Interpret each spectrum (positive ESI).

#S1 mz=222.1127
strong (>30%): 58.0656 [C3H8N+] 113.9639 119.0494 [C8H7O+] 141.9589 159.9693 178.1229 [C11H16NO+ (loss of CO2)] 222.1126 [precursor]
medium (5-30%): 59.0734 60.0812 [C3H10N+] 79.0544 [C6H7+] 91.0543 [C7H7+] 93.0700 [C7H9+] 120.0527 121.0652 [C8H9O+] 131.9745 135.0444 [C8H7O2+ (loss of C4H9NO)] 140.9621 155.9749 163.0392 [C9H7O3+ (loss of C3H9N)] 163.1117 [C11H15O+ (loss of CHNO2)] 165.0548 [C9H9O3+ (loss of C3H7N)] 179.1262
Call: Tentative composition C12H16NO3+. Retention time: 241 s.

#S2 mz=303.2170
strong (>30%): 90.9767 180.1022 249.1852 [C16H25O2+ (loss of 3 H2O)]
medium (5-30%): 55.0549 [C4H7+] 69.0703 [C5H9+] 79.0546 [C6H7+] 83.0858 [C6H11+] 86.0968 93.0701 [C7H9+] 95.0858 [C7H11+] 97.0650 [C6H9O+] 99.0442 [C5H7O2+] 107.0857 [C8H11+] 109.1015 [C8H13+] 115.0757 [C6H11O2+] 121.1014 [C9H13+] 125.0602 [C7H9O2+] 125.0964 [C8H13O+] 137.0969 [C9H13O+] 143.0707 [C7H11O3+] 250.1882 267.1955 [C16H27O3+ (loss of 2 H2O)]
Call: Tentative composition C16H31O5+. Retention time: 237 s.

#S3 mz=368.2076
strong (>30%): 217.0862 297.1489 [C19H21O3+ (loss of H9NO3)] 315.1593 [C19H23O4+ (loss of 2 H2O + NH3)]
medium (5-30%): 81.0701 [C6H9+] 85.0650 [C5H9O+] 95.0857 [C7H11+] 97.1013 [C7H13+] 99.0442 [C5H7O2+] 101.0599 [C5H9O2+] 107.0857 [C8H11+] 109.1013 [C8H13+] 125.0964 [C8H13O+] 153.0913 [C9H13O2+] 177.0549 [C10H9O3+] 189.0547 [C11H9O3+] 189.1126 [C9H17O4+] 191.0706 [C11H11O3+] 209.1179 [C12H17O3+] 269.1539 [C18H21O2+ (loss of CH9NO4)] 316.1621 333.1702 [C19H25O5+ (loss of H2O + NH3)] 368.2119
Call: Ion C19H30NO6+, likely [M+NH4]+ of C19H26O6; structure open. Retention time: 234 s.

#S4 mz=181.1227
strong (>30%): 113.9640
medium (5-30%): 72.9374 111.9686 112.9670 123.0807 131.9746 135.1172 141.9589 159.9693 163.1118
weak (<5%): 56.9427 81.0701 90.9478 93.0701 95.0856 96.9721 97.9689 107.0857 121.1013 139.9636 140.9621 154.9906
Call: The ion is C11H17O2+. This ion alone may not settle the call. Much of the strong signal is not assigned to this ion. Retention time: 214 s.

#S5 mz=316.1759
strong (>30%): 71.0495 [C4H7O+] 99.0442 [C5H7O2+] 127.1121 [C8H15O+] 155.1069 [C9H15O2+] 195.1021 [C11H15O3+] 263.1642 281.1750
medium (5-30%): 81.0701 [C6H9+] 95.0857 [C7H11+] 109.1014 [C8H13+] 121.0285 [C7H5O2+] 121.1014 [C9H13+] 123.0808 [C8H11O+] 125.0600 [C7H9O2+] 147.1172 [C11H15+] 149.0598 [C9H9O2+] 177.0914 183.1020 [C10H15O3+] 221.1542 [C14H21O2+ (loss of CH5NO4)] 245.1540 282.1784 299.1500 [C15H23O6+ (loss of NH3)]
Call: Tentative composition C15H26NO6+. Retention time: 216 s.

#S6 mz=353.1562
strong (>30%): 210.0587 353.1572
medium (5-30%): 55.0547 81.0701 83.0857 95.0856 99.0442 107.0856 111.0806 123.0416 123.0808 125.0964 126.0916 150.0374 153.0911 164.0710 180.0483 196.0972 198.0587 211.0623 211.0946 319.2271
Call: Tentative composition C16H26NaO7+. This ion alone may not settle the call. Retention time: 211 s.

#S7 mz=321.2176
strong (>30%): 136.1125 [C9H14N+] 196.1338 [C11H18NO2+]
medium (5-30%): 57.0340 [C3H5O+] 83.0857 [C6H11+] 99.0442 [C5H7O2+] 126.0917 [C7H12NO+] 178.1231 [C11H16NO+] 197.1374 261.1963 [C16H25N2O+ (loss of C2H4O2)] 321.2180 [precursor]
weak (<5%): 55.0548 [C4H7+] 69.0339 83.0493 85.0649 95.0857 97.0649 111.0808 [C7H11O+] 113.0599 137.1157 196.0975 199.1702 [C12H23O2+] 262.1996
Call: Tentative composition C18H29N2O3+. A better scan would help confirm this. Retention time: 230 s.

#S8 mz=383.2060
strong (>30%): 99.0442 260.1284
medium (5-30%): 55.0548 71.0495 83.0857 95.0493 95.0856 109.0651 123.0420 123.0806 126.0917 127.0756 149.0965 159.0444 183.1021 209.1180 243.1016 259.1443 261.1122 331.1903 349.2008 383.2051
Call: Fragments with one fitting formula: 149.0965 C10H13O+, 127.0756 C7H11O2+, 126.0917 C7H12NO+, 123.0806 C8H11O+, 109.0651 C7H9O+, 99.0442 C5H7O2+, 95.0856 C7H11+, 95.0493 C6H7O+, 83.0857 C6H11+, 71.0495 C4H7O+, 55.0548 C4H7+. No formula scored well. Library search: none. Retention time: 219 s.

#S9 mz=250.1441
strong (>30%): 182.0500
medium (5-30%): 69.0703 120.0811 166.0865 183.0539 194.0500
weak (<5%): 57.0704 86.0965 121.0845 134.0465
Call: The ion is C14H20NO3+. A better scan would help confirm this. Retention time: 224 s.

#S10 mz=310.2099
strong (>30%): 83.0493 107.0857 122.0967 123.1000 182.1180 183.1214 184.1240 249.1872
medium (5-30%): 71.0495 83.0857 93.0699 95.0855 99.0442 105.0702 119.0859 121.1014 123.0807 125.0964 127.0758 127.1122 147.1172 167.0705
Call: Tentative composition C18H29O4+. What was isolated is the M+1 isotope of that ion. Retention time: 220 s.

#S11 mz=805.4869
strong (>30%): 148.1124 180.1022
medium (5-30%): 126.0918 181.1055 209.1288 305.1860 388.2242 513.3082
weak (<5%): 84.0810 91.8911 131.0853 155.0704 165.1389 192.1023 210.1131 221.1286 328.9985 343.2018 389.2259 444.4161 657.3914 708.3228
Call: Fragments with one fitting formula: 148.1124 C10H14N+, 126.0918 C7H12NO+. No formula scored well. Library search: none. Retention time: 239 s.

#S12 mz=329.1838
strong (>30%): 329.1840 [precursor]
medium (5-30%): 148.0736 [C7H11NNaO+] 209.1176 [C12H17O3+] 295.1908
weak (<5%): 81.0701 [C6H9+] 93.0700 [C7H9+] 95.0857 [C7H11+] 107.0857 [C8H11+] 109.1014 [C8H13+] 121.1015 [C9H13+] 123.0807 [C8H11O+] 125.0601 [C7H9O2+] 127.1122 [C8H15O+] 136.0395 [C7H6NO2+] 149.0965 [C10H13O+] 155.1069 [C9H15O2+] 163.1117 [C11H15O+] 181.1229 [C11H17O2+] 191.1068 [C12H15O2+] 197.1183 [C11H17O3+] 204.1000 [C10H15NNaO2+] 277.1801 [C17H25O3+ (loss of HN2Na)]
Call: Ion C17H26N2NaO3+, likely [M+Na]+ of C17H26N2O3; structure open. This ion alone may not settle the call. Retention time: 221 s.

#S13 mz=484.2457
strong (>30%): 180.1022 [C10H14NO2+] 359.1606 [C19H23N2O5+]
medium (5-30%): 55.0548 [C4H7+] 83.0494 [C5H7O+] 83.0857 [C6H11+] 95.0856 [C7H11+] 99.0443 [C5H7O2+] 107.0857 [C8H11+] 111.0808 [C7H11O+] 119.0859 [C9H11+] 123.0806 [C8H11O+] 125.0964 [C8H13O+] 126.0917 [C7H12NO+] 127.0758 [C7H11O2+] 133.1017 [C10H13+] 149.0966 [C10H13O+] 152.0709 [C8H10NO2+] 166.0864 [C9H12NO2+] 183.1023 [C10H15O3+] 214.0868 [C13H12NO2+] 331.1648 [C18H23N2O4+] 360.1639
Call: The ion is C26H34N3O6+. A better scan would help confirm this. Retention time: 217 s.

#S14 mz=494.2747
strong (>30%): 99.0442 [C5H7O2+] 459.2383 [C26H35O7+ (loss of H2O + NH3)] 477.2487 [C26H37O8+ (loss of NH3)] 478.2521
medium (5-30%): 59.0497 [C3H7O+] 71.0495 [C4H7O+] 95.0857 [C7H11+] 121.0286 [C7H5O2+] 121.1015 [C9H13+] 125.0965 [C8H13O+] 133.1016 [C10H13+] 145.1014 [C11H13+] 149.0965 [C10H13O+] 165.0915 [C10H13O2+] 169.0863 [C9H13O3+] 180.1022 [C10H14NO2+] 187.1123 [C13H15O+] 205.1227 [C13H17O2+] 227.1283 [C12H19O4+] 249.1280 [C18H17O+] 414.3362 423.2175 [C26H31O5+ (loss of H9NO3)]
Call: Ion C26H40NO8+, likely [M+NH4]+ of C26H36O8; structure open. Retention time: 219 s.

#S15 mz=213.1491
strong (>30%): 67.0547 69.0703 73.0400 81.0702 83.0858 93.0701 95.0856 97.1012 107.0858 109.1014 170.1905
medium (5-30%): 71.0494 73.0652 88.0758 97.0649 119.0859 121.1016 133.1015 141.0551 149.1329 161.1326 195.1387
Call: Mass differences fit H2O to 195.1387, CH2O2 + H2O to 149.1329. Fragments with one fitting formula: 161.1326 C12H17+, 149.1329 C11H17+, 141.0551 C7H9O3+, 121.1016 C9H13+, 109.1014 C8H13+, 107.0858 C8H11+, 97.1012 C7H13+, 97.0649 C6H9O+, 95.0856 C7H11+, 93.0701 C7H9+, 83.0858 C6H11+, 81.0702 C6H9+, 73.0652 C4H9O+, 71.0494 C4H7O+, 69.0703 C5H9+, 67.0547 C5H7+. No formula scored well. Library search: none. Retention time: 234 s.

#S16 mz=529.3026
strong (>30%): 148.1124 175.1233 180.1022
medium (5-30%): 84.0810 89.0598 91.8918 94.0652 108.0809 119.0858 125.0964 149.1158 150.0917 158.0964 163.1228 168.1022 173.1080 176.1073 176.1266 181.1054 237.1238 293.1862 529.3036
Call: Fragments with one fitting formula: 173.1080 C11H13N2+, 163.1228 C10H15N2+, 158.0964 C11H12N+, 150.0917 C9H12NO+, 148.1124 C10H14N+, 125.0964 C8H13O+, 119.0858 C9H11+, 108.0809 C7H10N+, 94.0652 C6H8N+, 89.0598 C4H9O2+, 84.0810 C5H10N+. Ranked ion formulas (unconfirmed): C28H41N4O6+, score 0.19. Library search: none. Retention time: 205 s.

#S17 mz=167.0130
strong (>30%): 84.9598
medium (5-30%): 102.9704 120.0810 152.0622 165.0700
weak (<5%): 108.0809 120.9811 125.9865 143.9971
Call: Reads as calcium adduct ion (CaC5H7N2O2+). Retention time: 202 s.

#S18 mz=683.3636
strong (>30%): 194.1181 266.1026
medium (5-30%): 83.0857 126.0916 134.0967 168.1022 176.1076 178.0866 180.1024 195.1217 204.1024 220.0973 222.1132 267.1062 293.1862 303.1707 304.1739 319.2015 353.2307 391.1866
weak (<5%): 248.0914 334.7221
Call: Fragments with one fitting formula: 134.0967 C9H12N+, 126.0916 C7H12NO+, 83.0857 C6H11+. No formula scored well. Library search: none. Retention time: 232 s.

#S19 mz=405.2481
strong (>30%): 55.0548 [C4H7+] 97.1014 [C7H13+] 107.0858 [C8H11+] 125.0964 [C8H13O+] 171.1020 [C9H15O3+] 189.1126 [C9H17O4+] 217.1438 [C11H21O4+] 227.1280 [C12H19O4+] 245.1386 [C12H21O5+] 387.2378 [C20H35O7+ (loss of H2O)]
medium (5-30%): 67.0546 [C5H7+] 79.0544 [C6H7+] 81.0702 [C6H9+] 83.0857 [C6H11+] 93.0700 [C7H9+] 95.0856 [C7H11+] 109.1014 [C8H13+] 121.1015 [C9H13+] 123.0808 [C8H11O+] 153.0913 [C9H13O2+] 369.2278 [C20H33O6+ (loss of 2 H2O)] 371.2068 [C19H31O7+ (loss of CH6O)]
Call: Tentative composition C20H37O8+. Retention time: 235 s.

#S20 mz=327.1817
strong (>30%): 81.0701 [C6H9+] 93.0701 [C7H9+] 95.0855 [C7H11+] 99.0443 [C5H7O2+] 107.0493 [C7H7O+] 107.0857 [C8H11+] 109.1014 [C8H13+] 121.1016 [C9H13+] 123.0807 [C8H11O+] 125.0966 [C8H13O+] 136.0399 137.0966 [C9H13O+] 141.0914 [C8H13O2+] 153.0913 [C9H13O2+] 183.1021 [C10H15O3+] 202.0843 207.1021 [C12H15O3+] 267.1596 [C15H23O4+ (loss of C2H4O2)] 273.1490 [C17H21O3+ (loss of 3 H2O)] 291.1594 [C17H23O4+ (loss of 2 H2O)] 291.1953 293.1751
Call: Tentative composition C17H27O6+. This ion alone may not settle the call. Retention time: 217 s.

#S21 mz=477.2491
strong (>30%): 99.0442 [C5H7O2+] 104.1071 180.1020 331.1656
medium (5-30%): 55.0547 [C4H7+] 59.0496 [C3H7O+] 71.0495 [C4H7O+] 81.0701 [C6H9+] 83.0493 [C5H7O+] 95.0493 [C6H7O+] 95.0855 [C7H11+] 123.0807 [C8H11O+] 125.0965 [C8H13O+] 135.0808 [C9H11O+] 138.0915 149.0965 [C10H13O+] 162.0913 184.0738 [C9H12O4+•] 227.1279 [C12H19O4+] 303.1713 314.1390 477.2475 [precursor]
Call: Tentative composition C26H37O8+. Retention time: 220 s.

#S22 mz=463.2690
strong (>30%): 99.0441 [C5H7O2+] 107.0858 [C8H11+] 125.0599 [C7H9O2+] 125.0964 [C8H13O+] 227.1280 [C12H19O4+] 241.1071 [C12H17O5+] 245.1388 [C12H21O5+] 287.1491 [C14H23O6+] 411.2007
medium (5-30%): 81.0700 [C6H9+] 97.1011 [C7H13+] 123.0807 [C8H11O+] 133.1014 [C10H13+] 135.0807 [C9H11O+] 143.0705 [C7H11O3+] 161.0965 [C11H13O+] 177.0912 [C11H13O2+] 189.1121 [C9H17O4+] 227.1431 [C16H19O+] 307.1697 429.2117 445.2600 [C26H37O6+ (loss of H2O)]
Call: Tentative composition C26H39O7+. Retention time: 205 s.

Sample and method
Organism or sample type: Homo sapiens
Instrument: Q Exactive
Study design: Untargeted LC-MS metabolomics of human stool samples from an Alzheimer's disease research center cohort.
Material: stool
Project: U19 Stanford ADRC Samples
